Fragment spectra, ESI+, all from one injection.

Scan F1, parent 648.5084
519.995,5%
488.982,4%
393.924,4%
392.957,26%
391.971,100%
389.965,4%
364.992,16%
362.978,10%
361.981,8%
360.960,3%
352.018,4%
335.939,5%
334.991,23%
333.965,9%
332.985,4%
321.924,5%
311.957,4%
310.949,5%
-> Likely inorganic or metal-containing ion. Eluted at 439 s.

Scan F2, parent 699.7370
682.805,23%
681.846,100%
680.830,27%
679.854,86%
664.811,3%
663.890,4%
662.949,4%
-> Likely inorganic or metal-containing ion. Eluted at 320 s.

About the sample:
Organism: Fungi
Instrument: amaZon X
Preparation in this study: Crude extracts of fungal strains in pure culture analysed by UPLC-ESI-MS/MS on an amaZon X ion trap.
Material: crude extract of pure fungal culture
Setting: root endosphere isolate
Method: UPLC-ESI-MS/MS, amaZon X
Data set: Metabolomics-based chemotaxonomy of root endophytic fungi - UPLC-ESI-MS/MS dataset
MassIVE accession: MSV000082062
